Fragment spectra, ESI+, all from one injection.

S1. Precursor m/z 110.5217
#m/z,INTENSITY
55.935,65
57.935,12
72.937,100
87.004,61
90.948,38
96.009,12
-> Reads as inorganic or metal-containing ion. Retention time: 8.2 min.

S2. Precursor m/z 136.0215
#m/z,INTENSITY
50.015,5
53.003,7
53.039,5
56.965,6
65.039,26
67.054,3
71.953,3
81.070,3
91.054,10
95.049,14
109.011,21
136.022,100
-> Composition C7H6NS+; not identified further. Retention time: 8.6 min.

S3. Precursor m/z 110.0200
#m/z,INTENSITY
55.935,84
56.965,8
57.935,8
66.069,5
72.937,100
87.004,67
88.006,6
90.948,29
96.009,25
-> Reads as inorganic or metal-containing ion. Retention time: 8.6 min.

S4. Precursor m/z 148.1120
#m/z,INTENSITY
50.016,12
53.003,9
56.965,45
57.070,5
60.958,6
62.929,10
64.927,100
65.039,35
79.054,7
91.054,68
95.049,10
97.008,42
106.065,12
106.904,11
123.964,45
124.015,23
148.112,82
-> Precursor loses C3H6 to 106.065. By mass alone: 106.065 C7H8N+, 91.054 C7H7+, 79.054 C6H7+, 65.039 C5H5+. Commonly read as 91.054 (benzyl or tropylium), though other structures fit. Formula: undetermined. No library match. Retention time: 8.6 min.

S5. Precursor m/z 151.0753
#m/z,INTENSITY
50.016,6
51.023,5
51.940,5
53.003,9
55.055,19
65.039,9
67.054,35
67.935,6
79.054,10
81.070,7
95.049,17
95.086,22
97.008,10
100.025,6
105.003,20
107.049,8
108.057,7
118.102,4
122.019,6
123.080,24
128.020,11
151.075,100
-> C9H11O2+; most likely C9H10O2 as [M+H]+. No structure assigned. Retention time: 8.8 min.
Candidates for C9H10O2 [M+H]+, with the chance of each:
2-Ethyl-4-(2-furanyl)-2-propenal, CCC(C=O)=Cc1ccco1, p=15%
3-methylidene-4,5,6,7-tetrahydro-2-benzofuran-1-one, C=C1OC(=O)C2=C1CCCC2, p=10%
2-(furan-3-ylmethylidene)butanal, CCC(C=O)=Cc1ccoc1, p=7%
none of these, p=68%
Assigned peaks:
50.016 = C4H2+•
51.023 = C4H3+ (loss of C5H8O2)
53.003 = C3HO+ (loss of C6H10O)
55.055 = C4H7+ (loss of C5H4O2)
65.039 = C5H5+ (loss of C4H6O2)
67.054 = C5H7+ (loss of C4H4O2)
79.054 = C6H7+ (loss of C3H4O2)
81.070 = C6H9+ (loss of C3H2O2)
95.049 = C6H7O+ (loss of C3H4O)
95.086 = C7H11+ (loss of C2O2)
107.049 = C7H7O+ (loss of C2H4O)
108.057 = C7H8O+•
123.080 = C8H11O+ (loss of CO)
151.075 = C9H11O2+ precursor

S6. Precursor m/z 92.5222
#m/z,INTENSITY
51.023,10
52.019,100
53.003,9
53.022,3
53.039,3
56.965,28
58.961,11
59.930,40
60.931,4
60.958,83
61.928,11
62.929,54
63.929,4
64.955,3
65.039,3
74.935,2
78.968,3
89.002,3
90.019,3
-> Formula: undetermined. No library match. Retention time: 9.0 min.

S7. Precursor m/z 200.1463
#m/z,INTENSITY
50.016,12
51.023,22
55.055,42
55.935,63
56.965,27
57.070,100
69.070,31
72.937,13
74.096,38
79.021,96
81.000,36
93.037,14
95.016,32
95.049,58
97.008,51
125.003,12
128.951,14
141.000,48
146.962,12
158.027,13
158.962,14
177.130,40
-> By mass alone: 74.096 C4H12N+, 69.070 C5H9+, 57.070 C4H9+, 55.055 C4H7+. Formula: undetermined. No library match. Retention time: 9.3 min.

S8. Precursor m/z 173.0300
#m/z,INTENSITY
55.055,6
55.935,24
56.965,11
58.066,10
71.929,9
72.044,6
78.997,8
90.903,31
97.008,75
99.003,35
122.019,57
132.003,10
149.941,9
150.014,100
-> Formula: undetermined. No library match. Retention time: 9.4 min.

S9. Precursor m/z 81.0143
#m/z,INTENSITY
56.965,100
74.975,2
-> Reads as inorganic or metal-containing ion. Retention time: 9.5 min.

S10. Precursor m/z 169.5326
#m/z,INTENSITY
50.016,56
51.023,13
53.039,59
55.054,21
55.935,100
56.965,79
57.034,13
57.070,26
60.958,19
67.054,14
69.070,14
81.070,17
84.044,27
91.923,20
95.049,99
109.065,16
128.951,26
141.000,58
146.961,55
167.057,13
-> Formula: undetermined. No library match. Retention time: 9.7 min.

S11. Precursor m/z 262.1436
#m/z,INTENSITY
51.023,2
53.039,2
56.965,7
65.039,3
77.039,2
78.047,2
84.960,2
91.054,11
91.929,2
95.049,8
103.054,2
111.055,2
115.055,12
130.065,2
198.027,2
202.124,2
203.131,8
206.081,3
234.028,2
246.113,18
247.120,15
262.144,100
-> C15H20NO3+; most likely C15H19NO3 as [M+H]+. No structure assigned. Retention time: 10.3 min.
Assigned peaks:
51.023 = C4H3+
53.039 = C4H5+
65.039 = C5H5+ (loss of C10H15NO3)
77.039 = C6H5+ (loss of C9H15NO3)
78.047 = C6H6+•
91.054 = C7H7+ (loss of C8H13NO3)
95.049 = C6H7O+ (loss of C9H13NO2)
103.054 = C8H7+ (loss of C7H13NO3)
115.055 = C9H7+ (loss of C6H13NO3)
130.065 = C9H8N+ (loss of C6H12O3)
203.131 = C13H17NO+•
206.081 = C11H12NO3+ (loss of C4H8)
246.113 = C14H16NO3+ (loss of CH4)
247.120 = C14H17NO3+•
262.144 = C15H20NO3+ precursor

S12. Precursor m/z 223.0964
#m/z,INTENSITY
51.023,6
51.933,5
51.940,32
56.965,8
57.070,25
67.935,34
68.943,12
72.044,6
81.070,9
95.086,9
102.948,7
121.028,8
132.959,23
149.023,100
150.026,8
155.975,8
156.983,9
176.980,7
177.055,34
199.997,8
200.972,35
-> C12H15O4+; most likely C12H14O4 as [M+H]+. No structure assigned. Retention time: 10.3 min.
Candidates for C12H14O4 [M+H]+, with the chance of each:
Diethyl phthalate, CCOC(=O)c1ccccc1C(=O)OCC, p=34%
Monobutyl phthalate, CCCCOC(=O)c1ccccc1C(=O)O, p=5%
none of these, p=61%
Assigned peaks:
51.023 = C4H3+ (loss of C8H12O4)
57.070 = C4H9+ (loss of C8H6O4)
81.070 = C6H9+ (loss of C6H6O4)
95.086 = C7H11+ (loss of C5H4O4)
121.028 = C7H5O2+ (loss of C5H10O2)
149.023 = C8H5O3+ (loss of C4H10O)
177.055 = C10H9O3+ (loss of C2H6O)

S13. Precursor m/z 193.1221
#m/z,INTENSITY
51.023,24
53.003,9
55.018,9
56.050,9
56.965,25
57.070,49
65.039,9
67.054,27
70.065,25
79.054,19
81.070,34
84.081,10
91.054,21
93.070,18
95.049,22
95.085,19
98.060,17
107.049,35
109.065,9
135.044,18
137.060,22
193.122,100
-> Precursor loses C4H8 to 137.060. By mass alone: 137.060 C8H9O2+, 109.065 C7H9O+, 107.049 C7H7O+, 95.085 C7H11+, 95.049 C6H7O+, 93.070 C7H9+, 91.054 C7H7+, 84.081 C5H10N+, 81.070 C6H9+, 79.054 C6H7+, 70.065 C4H8N+, 67.054 C5H7+, 65.039 C5H5+, 57.070 C4H9+, 56.050 C3H6N+, 55.018 C3H3O+, 51.023 C4H3+. Commonly read as 91.054 (benzyl or tropylium), 84.081 (lysine or pipecolate immonium), 70.065 (proline immonium), though other structures fit. Formula: undetermined. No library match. Retention time: 10.5 min.

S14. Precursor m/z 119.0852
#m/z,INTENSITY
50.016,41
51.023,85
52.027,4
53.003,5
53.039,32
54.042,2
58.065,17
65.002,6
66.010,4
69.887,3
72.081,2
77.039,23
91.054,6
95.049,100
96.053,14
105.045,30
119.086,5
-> Composition C9H11+; not identified further. Retention time: 11.4 min.
Assigned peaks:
50.016 = C4H2+•
51.023 = C4H3+ (loss of C5H8)
53.039 = C4H5+ (loss of C5H6)
77.039 = C6H5+ (loss of C3H6)
91.054 = C7H7+ (loss of C2H4)
119.086 = C9H11+ precursor

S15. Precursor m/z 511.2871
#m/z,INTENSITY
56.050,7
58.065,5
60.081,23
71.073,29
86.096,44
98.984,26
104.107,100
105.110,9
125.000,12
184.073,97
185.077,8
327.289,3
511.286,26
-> By mass alone: 104.107 C5H14NO+, 86.096 C5H12N+, 60.081 C3H10N+, 56.050 C3H6N+. Commonly read as 104.107 (choline), though other structures fit. Formula: undetermined. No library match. Retention time: 11.7 min.

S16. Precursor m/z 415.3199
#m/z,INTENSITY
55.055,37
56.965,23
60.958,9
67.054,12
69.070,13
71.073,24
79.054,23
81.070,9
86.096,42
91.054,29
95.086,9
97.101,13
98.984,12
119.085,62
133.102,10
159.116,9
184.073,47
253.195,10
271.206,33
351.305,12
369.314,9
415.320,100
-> Precursor loses CH2O2 to 369.314, CH2O2 + H2O to 351.305. By mass alone: 159.116 C12H15+, 133.102 C10H13+, 119.085 C9H11+, 97.101 C7H13+, 95.086 C7H11+, 91.054 C7H7+, 86.096 C5H12N+, 81.070 C6H9+, 79.054 C6H7+, 69.070 C5H9+, 67.054 C5H7+, 55.055 C4H7+. Commonly read as 91.054 (benzyl or tropylium), though other structures fit. Formula: undetermined. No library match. Retention time: 12.0 min.

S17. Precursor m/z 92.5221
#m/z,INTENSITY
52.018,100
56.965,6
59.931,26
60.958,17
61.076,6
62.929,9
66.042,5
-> Formula: undetermined. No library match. Retention time: 12.1 min.

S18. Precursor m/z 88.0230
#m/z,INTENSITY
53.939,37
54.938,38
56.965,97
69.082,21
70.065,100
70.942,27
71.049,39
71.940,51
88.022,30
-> Formula: undetermined. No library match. Retention time: 12.1 min.

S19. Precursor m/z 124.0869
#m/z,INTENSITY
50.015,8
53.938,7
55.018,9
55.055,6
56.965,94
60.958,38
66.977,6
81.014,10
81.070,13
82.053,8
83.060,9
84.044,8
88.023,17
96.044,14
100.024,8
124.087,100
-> Reads as inorganic or metal-containing ion. A better scan would help confirm this. Retention time: 12.5 min.

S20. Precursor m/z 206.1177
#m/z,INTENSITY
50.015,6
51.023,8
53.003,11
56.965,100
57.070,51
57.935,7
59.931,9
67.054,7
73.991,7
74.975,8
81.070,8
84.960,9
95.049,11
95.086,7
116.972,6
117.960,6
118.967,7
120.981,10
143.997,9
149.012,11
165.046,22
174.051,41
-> Best ion formula, uncertain: C12H16NO2+. Much of the strong signal is not assigned to this ion. Retention time: 12.7 min.

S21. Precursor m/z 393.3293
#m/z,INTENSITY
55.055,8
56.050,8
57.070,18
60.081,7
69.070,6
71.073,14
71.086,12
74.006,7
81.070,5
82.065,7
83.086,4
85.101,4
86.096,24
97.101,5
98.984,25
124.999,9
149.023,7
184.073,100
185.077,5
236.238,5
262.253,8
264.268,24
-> By mass alone: 86.096 C5H12N+, 82.065 C5H8N+, 71.086 C5H11+, 69.070 C5H9+, 60.081 C3H10N+, 57.070 C4H9+, 56.050 C3H6N+, 55.055 C4H7+. Formula: undetermined. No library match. Retention time: 13.2 min.

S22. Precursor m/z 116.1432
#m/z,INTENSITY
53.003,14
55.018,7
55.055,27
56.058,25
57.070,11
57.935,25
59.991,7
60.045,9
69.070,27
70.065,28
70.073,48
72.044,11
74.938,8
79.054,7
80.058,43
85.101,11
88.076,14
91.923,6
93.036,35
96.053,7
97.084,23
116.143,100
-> Precursor loses CH5N to 85.101, C3H9N to 57.070. By mass alone: 85.101 C6H13+, 57.070 C4H9+. Formula: undetermined. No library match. Retention time: 13.3 min.

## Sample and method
Organism: Homo sapiens
Acquired on: Q Exactive
Material: plasma
Clinical group: first episode psychosis
Dataset: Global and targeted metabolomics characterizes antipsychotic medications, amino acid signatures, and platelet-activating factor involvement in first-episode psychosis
